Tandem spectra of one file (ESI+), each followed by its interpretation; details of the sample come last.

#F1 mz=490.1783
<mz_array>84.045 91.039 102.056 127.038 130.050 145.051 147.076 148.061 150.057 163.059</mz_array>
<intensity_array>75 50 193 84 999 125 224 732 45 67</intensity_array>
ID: Reads as magnesium adduct ion (MgC17H30N4O11+). tR 0.3 min.

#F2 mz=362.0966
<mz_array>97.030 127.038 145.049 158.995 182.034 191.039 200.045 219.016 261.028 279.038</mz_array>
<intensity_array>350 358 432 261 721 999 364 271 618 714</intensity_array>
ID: Mass differences fit C6H10O5 to 200.045, C6H12O6 to 182.034. tR 0.4 min.

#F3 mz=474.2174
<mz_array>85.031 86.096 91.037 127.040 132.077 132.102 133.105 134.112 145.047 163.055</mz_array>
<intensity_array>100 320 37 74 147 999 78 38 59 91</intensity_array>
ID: By mass alone: 127.040 C6H7O3+, 86.096 C5H12N+. tR 0.4 min.

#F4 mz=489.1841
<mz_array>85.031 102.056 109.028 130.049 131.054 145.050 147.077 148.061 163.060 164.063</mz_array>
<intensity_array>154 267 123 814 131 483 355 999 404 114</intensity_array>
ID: By mass alone: 130.049 C5H8NO3+, 102.056 C4H8NO2+. tR 0.5 min.

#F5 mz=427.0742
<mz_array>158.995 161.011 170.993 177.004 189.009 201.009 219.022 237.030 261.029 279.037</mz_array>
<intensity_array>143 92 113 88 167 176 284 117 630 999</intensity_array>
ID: Candidate ion formulas, none certain: C16H19N4O6S2+ (score 0.21, explains 91%). tR 0.6 min.

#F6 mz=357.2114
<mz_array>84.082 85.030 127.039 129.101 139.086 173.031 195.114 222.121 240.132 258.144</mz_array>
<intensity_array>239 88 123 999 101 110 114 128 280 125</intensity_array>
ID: Tentative composition C16H29N4O5+. This scan alone may not settle the call. tR 0.7 min.

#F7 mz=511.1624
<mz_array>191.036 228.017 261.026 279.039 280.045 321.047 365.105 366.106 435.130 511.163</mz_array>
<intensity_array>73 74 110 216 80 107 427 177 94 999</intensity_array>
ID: Mass differences fit C6H10O4 to 365.105. Composition C18H32NaO15+; not identified further. This scan alone may not settle the call. tR 0.7 min.

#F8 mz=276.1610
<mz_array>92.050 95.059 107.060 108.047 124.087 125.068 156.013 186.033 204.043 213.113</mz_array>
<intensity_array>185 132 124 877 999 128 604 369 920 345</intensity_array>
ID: By mass alone: 92.050 C6H6N+. tR 2.5 min.

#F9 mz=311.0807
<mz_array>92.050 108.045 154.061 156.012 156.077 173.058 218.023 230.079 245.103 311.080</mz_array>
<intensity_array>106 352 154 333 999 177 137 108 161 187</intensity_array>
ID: [M+H]+ of C12H14N4O4S, probably Sulfadimethoxine, COc1cc(NS(=O)(=O)c2ccc(N)cc2)nc(OC)n1. Likely class: Benzene and substituted derivatives. tR 3.8 min.
Ranked candidates for C12H14N4O4S [M+H]+: 78% Sulfadimethoxine, COc1cc(NS(=O)(=O)c2ccc(N)cc2)nc(OC)n1; 9% sulphamoprine, COc1cc(OC)nc(NS(=O)(=O)c2ccc(N)cc2)n1; 5% Sulfadoxine, COc1ncnc(NS(=O)(=O)c2ccc(N)cc2)c1OC; 8% other

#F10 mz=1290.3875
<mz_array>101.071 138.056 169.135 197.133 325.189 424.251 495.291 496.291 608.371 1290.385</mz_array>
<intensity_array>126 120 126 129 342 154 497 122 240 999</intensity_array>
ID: By mass alone: 138.056 C7H8NO2+, 101.071 C4H9N2O+. tR 4.4 min.

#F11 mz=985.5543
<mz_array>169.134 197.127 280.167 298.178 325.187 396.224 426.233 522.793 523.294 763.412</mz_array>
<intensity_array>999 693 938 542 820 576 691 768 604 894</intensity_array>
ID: By mass alone: 169.134 C9H17N2O+. tR 4.5 min.

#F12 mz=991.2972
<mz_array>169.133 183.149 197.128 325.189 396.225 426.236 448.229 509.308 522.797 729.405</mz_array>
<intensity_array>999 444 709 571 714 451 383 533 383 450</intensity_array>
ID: No confident match or formula. tR 4.5 min.

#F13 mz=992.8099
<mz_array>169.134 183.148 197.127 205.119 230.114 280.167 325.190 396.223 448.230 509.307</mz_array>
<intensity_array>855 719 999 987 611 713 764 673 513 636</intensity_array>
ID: By mass alone: 169.134 C9H17N2O+. tR 4.5 min.

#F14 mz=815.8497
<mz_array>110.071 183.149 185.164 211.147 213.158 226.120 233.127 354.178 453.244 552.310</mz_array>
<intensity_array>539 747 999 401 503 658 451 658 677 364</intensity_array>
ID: By mass alone: 110.071 C5H8N3+. tR 4.6 min.

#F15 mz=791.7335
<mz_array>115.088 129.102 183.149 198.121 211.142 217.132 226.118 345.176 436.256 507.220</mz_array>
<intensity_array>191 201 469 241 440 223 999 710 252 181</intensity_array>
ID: Not annotated. tR 5.0 min.

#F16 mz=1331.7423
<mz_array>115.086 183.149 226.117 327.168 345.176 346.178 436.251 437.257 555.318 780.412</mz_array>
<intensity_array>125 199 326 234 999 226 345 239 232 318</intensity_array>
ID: By mass alone: 115.086 C5H11N2O+. tR 5.1 min.

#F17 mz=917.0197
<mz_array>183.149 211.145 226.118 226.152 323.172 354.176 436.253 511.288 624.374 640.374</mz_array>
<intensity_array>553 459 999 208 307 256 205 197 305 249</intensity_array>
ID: Unknown. tR 5.2 min.

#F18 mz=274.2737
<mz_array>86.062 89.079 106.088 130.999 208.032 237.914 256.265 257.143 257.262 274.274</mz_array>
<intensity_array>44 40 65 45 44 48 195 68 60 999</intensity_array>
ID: Composition C16H36NO2+; not identified further. tR 5.3 min.

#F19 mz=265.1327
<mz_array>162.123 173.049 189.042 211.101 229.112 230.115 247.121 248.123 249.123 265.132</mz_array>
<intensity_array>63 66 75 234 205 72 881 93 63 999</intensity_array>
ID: Mass differences fit H2O to 247.121, 2 H2O to 229.112, 3 H2O to 211.101. tR 6.1 min.

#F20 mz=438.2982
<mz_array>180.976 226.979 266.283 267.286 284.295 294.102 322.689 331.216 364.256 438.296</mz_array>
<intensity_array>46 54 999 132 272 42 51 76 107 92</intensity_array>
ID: A weak lead: LPE O-16:1, C21H44NO6P, [M+H]+. This scan alone may not settle the call. tR 6.7 min.

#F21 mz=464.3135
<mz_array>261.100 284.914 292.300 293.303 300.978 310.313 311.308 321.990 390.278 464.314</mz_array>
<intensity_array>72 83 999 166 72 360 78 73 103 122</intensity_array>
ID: Probably LPE O-18:2, C23H46NO6P, as [M+H]+. tR 6.8 min.

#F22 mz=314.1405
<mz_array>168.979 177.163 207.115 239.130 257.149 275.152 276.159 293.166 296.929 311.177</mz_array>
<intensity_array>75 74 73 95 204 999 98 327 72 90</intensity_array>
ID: Tentative composition C18H20NO4+. This scan alone may not settle the call. Much of the strong signal is not assigned to this ion. tR 7.1 min.

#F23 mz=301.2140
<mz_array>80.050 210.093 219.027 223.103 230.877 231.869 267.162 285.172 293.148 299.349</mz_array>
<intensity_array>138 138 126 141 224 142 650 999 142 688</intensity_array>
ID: Tentative composition C18H30NaO2+. This scan alone may not settle the call. Much of the strong signal is not assigned to this ion. tR 7.7 min.

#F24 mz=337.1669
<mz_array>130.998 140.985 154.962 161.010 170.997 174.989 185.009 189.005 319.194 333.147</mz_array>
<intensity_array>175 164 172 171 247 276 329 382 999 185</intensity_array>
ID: Likely metal adduct ion. This scan alone may not settle the call. tR 8.1 min.

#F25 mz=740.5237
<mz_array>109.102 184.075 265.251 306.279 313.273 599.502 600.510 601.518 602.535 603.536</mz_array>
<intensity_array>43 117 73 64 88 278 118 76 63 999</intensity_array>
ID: Tentative composition C41H75NO8P+. tR 9.0 min.

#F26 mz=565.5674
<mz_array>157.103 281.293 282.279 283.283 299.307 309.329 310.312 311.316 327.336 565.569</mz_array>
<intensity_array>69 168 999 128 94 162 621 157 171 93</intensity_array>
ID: Likely N-[2-(hexadecanoylamino)ethyl]octadecanamide, CCCCCCCCCCCCCCCCCC(=O)NCCNC(=O)CCCCCCCCCCCCCCC or a close isomer (C36H72N2O2, [M+H]+). Likely class: Fatty Acyls. This scan alone may not settle the call. tR 9.2 min.
Ranked candidates for C36H72N2O2 [M+H]+: 74% N-[2-(hexadecanoylamino)ethyl]octadecanamide, CCCCCCCCCCCCCCCCCC(=O)NCCNC(=O)CCCCCCCCCCCCCCC; 26% other

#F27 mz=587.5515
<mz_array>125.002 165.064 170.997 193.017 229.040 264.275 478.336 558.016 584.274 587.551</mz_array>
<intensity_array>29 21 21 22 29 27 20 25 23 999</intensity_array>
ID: Tentative composition C36H72N2NaO2+. Another ion of the same compound would help confirm this. tR 9.2 min.

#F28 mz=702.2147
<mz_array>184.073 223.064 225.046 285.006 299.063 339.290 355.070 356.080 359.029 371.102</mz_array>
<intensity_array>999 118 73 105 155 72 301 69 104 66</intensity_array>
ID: Likely siloxane background ion. tR 9.6 min.

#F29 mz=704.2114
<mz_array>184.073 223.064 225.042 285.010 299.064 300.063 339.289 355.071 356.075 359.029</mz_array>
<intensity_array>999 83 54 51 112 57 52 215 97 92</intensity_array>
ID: Likely siloxane background ion. tR 9.6 min.

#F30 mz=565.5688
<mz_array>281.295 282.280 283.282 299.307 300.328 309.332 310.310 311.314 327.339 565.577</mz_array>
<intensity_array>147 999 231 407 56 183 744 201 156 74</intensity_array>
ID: Likely N-[2-(hexadecanoylamino)ethyl]octadecanamide, CCCCCCCCCCCCCCCCCC(=O)NCCNC(=O)CCCCCCCCCCCCCCC or a close isomer (C36H72N2O2, [M+H]+). Likely class: Fatty Acyls. tR 9.7 min.
Ranked candidates for C36H72N2O2 [M+H]+: 73% N-[2-(hexadecanoylamino)ethyl]octadecanamide, CCCCCCCCCCCCCCCCCC(=O)NCCNC(=O)CCCCCCCCCCCCCCC; 27% other

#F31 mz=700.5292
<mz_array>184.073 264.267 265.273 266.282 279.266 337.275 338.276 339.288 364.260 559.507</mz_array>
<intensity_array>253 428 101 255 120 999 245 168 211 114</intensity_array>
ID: Composition C39H75NO7P+; not identified further. This scan alone may not settle the call. tR 9.9 min.

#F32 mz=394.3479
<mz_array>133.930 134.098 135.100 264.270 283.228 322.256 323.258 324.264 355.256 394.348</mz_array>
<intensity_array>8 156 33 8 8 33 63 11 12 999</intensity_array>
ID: [M+H]+ of C28H43N; best candidate, uncertain: DODPA, CC(C)(C)CC(C)(C)c1ccc(Nc2ccc(C(C)(C)CC(C)(C)C)cc2)cc1. This scan alone may not settle the call. tR 9.9 min.
Ranked candidates for C28H43N [M+H]+: 65% DODPA, CC(C)(C)CC(C)(C)c1ccc(Nc2ccc(C(C)(C)CC(C)(C)C)cc2)cc1; 4% CCC(C)CC(C)(C)c1ccc(Nc2ccc(C(C)(C)CC(C)(C)C)cc2)cc1; 31% other

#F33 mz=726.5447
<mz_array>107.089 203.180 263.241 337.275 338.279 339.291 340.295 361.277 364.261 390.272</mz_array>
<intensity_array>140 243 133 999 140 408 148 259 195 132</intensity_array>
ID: Ion C41H77NO7P+, likely [M+H]+ of C41H76NO7P; structure open. Likely class: Glycerophospholipids. tR 9.9 min.

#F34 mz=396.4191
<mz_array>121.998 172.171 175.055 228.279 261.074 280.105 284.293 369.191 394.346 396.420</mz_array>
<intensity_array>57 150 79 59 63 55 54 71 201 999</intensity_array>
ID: Tentative composition C26H54NO+. This scan alone may not settle the call. tR 10.3 min.

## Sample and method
Organism or sample type: Homo sapiens
Instrument: maXis
Clinical group: healthy
Material: breast milk
Extract: methanol-water (4:1)
Method: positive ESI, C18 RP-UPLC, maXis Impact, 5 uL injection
Tags: breast milk, GNPS, SEED CMI
MassIVE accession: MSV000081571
